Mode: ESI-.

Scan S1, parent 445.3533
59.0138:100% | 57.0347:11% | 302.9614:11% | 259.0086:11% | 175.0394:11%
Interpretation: Ion formula probably C25H49O6-. This scan alone may not settle the call. The spectrum may be mixed. Elutes at 6.9 min. CE 30.
Annotated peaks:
- 59.0138 = C2H3O2-
- 57.0347 = C3H5O-

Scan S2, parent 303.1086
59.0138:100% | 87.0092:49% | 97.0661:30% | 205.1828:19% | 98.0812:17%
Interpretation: Ion formula probably C13H19O8-. The spectrum may be mixed. Elutes at 6.9 min. CE 30.
Annotated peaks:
- 97.0661 = C6H9O-
- 87.0092 = C3H3O3-
- 59.0138 = C2H3O2-

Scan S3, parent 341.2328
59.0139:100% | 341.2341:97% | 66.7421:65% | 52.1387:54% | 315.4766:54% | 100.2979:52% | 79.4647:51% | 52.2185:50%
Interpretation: The ion is C19H33O5-. This scan alone may not settle the call. Some main peaks are unassigned, so the spectrum may be mixed. The spectrum may be mixed. Elutes at 6.9 min. CE 30.

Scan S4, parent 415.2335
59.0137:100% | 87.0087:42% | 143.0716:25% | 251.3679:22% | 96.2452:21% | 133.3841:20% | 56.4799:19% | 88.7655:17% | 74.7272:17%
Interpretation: The ion is C21H35O8-. The spectrum may be mixed. Elutes at 6.9 min. CE 30.
Annotated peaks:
- 143.0716 = C7H11O3-
- 87.0087 = C3H3O3-
- 59.0137 = C2H3O2-

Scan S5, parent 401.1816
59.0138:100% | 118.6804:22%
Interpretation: The ion is C19H29O9-. This scan alone may not settle the call. The spectrum may be mixed. Elutes at 6.9 min. CE 30.
Annotated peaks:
- 59.0138 = C2H3O2-

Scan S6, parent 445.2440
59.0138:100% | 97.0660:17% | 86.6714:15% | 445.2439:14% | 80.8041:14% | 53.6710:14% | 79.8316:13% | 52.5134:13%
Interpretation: Ion formula probably C22H37O9-. This scan alone may not settle the call. The spectrum may be mixed. Elutes at 6.9 min. CE 30.
Annotated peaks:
- 445.2439 = precursor
- 97.0660 = C6H9O-
- 59.0138 = C2H3O2-

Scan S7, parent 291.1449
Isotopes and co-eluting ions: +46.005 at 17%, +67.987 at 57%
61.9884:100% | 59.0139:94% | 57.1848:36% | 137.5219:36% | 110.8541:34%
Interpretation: The ion is C13H23O7-. Another ion of the same compound would help confirm this. Some main peaks are unassigned, so the spectrum may be mixed. Elutes at 6.9 min. CE 30.

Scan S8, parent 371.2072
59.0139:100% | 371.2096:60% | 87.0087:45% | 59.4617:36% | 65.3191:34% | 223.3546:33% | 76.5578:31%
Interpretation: Ion formula probably C19H31O7-. The spectrum may be mixed. Elutes at 6.9 min. CE 30.
Annotated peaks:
- 371.2096 = precursor
- 87.0087 = C3H3O3-
- 59.0139 = C2H3O2-

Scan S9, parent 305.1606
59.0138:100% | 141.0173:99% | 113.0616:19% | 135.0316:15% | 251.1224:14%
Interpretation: Ion formula probably C14H25O7-. The spectrum may be mixed. Elutes at 6.9 min. CE 30.

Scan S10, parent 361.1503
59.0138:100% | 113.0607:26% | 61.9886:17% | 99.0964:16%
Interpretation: The ion is C16H25O9-. This scan alone may not settle the call. The spectrum may be mixed. Elutes at 6.9 min. CE 30.
Annotated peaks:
- 113.0607 = C6H9O2-
- 59.0138 = C2H3O2-

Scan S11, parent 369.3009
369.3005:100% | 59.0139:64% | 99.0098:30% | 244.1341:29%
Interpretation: Likely formula C22H42O4 ([M-H]-, ion C22H41O4-). The spectrum may be mixed. Elutes at 6.9 min. CE 30.
Annotated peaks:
- 369.3005 = precursor
- 99.0098 = C4H3O3-
- 59.0139 = C2H3O2-

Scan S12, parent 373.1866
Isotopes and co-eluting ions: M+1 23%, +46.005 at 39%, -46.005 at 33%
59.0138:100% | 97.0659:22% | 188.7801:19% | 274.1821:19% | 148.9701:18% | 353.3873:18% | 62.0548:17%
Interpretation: Ion formula probably C18H29O8-. Elutes at 7.0 min. CE 30.
Annotated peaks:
- 97.0659 = C6H9O-
- 59.0138 = C2H3O2-

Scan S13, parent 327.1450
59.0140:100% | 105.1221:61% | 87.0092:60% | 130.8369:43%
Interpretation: Ion formula probably C16H23O7-. The spectrum may be mixed. Elutes at 7.0 min. CE 30.
Annotated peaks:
- 87.0092 = C3H3O3-
- 59.0140 = C2H3O2-

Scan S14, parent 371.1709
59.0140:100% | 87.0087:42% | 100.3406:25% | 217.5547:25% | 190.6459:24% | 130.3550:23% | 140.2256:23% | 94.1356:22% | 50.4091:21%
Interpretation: The ion is C18H27O8-. The spectrum may be mixed. Elutes at 7.0 min. CE 30.

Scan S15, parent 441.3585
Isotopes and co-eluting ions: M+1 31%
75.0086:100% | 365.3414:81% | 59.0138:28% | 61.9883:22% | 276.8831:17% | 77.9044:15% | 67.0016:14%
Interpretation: Ion formula probably C26H49O5-. This scan alone may not settle the call. Elutes at 7.0 min. CE 30.

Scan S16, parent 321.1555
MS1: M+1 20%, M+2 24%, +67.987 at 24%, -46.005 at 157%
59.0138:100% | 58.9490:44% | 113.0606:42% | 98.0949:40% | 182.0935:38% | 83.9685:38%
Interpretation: Ion formula probably C14H25O8-. This scan alone may not settle the call. Elutes at 7.0 min. CE 30.

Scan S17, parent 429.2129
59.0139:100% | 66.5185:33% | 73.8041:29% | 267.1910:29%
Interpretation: Ion formula probably C21H33O9-. This scan alone may not settle the call. The spectrum may be mixed. Elutes at 7.0 min. CE 30.
Annotated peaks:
- 59.0139 = C2H3O2-

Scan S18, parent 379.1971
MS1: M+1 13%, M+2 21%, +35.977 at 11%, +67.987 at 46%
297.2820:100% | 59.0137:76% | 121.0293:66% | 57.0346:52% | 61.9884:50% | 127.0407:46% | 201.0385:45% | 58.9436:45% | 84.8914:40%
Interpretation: Ion formula probably C17H31O9-. This scan alone may not settle the call. Elutes at 7.0 min. CE 30.

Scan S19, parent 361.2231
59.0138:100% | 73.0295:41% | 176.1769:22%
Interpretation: Ion formula probably C18H33O7-. The spectrum may be mixed. Elutes at 7.0 min. CE 30.
Annotated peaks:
- 73.0295 = C3H5O2-
- 59.0138 = C2H3O2-

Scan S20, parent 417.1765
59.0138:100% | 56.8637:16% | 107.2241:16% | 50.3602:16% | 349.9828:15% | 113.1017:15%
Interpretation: Ion formula probably C19H29O10-. The spectrum may be mixed. Elutes at 7.0 min. CE 30.
Annotated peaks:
- 59.0138 = C2H3O2-

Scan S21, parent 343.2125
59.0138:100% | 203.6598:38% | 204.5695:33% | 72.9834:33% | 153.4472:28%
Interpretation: The ion is C18H31O6-. This scan alone may not settle the call. The spectrum may be mixed. Elutes at 7.0 min. CE 30.

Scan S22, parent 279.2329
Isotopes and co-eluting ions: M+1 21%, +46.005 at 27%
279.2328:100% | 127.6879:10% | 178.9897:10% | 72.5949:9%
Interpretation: Ion formula probably C18H31O2-. Possibly formed in the source. Elutes at 7.0 min. CE 30.

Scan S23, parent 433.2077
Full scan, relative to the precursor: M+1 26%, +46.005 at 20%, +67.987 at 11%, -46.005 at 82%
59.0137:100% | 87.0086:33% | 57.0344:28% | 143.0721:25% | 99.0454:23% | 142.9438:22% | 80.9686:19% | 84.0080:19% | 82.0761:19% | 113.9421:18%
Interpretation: Ion formula probably C20H33O10-. Elutes at 7.0 min. CE 30.
Annotated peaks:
- 143.0721 = C7H11O3-
- 99.0454 = C5H7O2-
- 87.0086 = C3H3O3-
- 59.0137 = C2H3O2-
- 57.0344 = C3H5O-

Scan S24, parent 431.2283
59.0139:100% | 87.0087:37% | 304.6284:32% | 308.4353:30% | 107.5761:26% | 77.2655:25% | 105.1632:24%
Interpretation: Ion formula probably C21H35O9-. The spectrum may be mixed. Elutes at 7.0 min. CE 30.
Annotated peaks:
- 87.0087 = C3H3O3-
- 59.0139 = C2H3O2-

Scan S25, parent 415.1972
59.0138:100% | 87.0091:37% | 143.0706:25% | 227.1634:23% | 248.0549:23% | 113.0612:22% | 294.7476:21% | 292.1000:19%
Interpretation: The ion is C20H31O9-. This scan alone may not settle the call. The spectrum may be mixed. Elutes at 7.0 min. CE 30.
Annotated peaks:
- 143.0706 = C7H11O3-
- 113.0612 = C6H9O2-
- 87.0091 = C3H3O3-
- 59.0138 = C2H3O2-

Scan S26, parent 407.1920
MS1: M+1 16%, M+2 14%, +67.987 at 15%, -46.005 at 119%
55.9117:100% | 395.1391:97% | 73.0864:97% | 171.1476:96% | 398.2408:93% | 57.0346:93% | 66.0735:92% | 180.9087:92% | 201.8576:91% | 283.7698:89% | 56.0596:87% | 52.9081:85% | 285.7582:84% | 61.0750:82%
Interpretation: Ion formula probably C18H31O10-. This scan alone may not settle the call. Some main peaks are unassigned, so the spectrum may be mixed. Elutes at 7.0 min. CE 30.

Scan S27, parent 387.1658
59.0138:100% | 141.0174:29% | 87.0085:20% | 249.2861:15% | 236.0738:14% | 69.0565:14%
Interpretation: The ion is C18H27O9-. This scan alone may not settle the call. The spectrum may be mixed. Elutes at 7.0 min. CE 30.
Annotated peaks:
- 87.0085 = C3H3O3-
- 59.0138 = C2H3O2-

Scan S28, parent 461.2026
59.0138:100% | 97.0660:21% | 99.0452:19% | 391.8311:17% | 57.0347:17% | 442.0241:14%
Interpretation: Ion formula probably C21H33O11-. The spectrum may be mixed. Elutes at 7.0 min. CE 30.
Annotated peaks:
- 99.0452 = C5H7O2-
- 97.0660 = C6H9O-
- 59.0138 = C2H3O2-
- 57.0347 = C3H5O-

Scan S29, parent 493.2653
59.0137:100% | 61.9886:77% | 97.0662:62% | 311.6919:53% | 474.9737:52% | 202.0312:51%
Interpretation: Ion formula probably C23H41O11-. Another ion of the same compound would help confirm this. The spectrum may be mixed. Elutes at 7.0 min. CE 30.

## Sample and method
Sample origin: Caenorhabditis elegans
Mass spectrometer: Thermo Orbitrap ID-X Tribrid
Time: day 1 adult
Medium: NGM plates with OP50, 51 mM NaCl
Method: negative mode lipidomics, C18
Material: whole worms (day 1 adults)
Genotype: osm-8(dr170) mutant
Sample: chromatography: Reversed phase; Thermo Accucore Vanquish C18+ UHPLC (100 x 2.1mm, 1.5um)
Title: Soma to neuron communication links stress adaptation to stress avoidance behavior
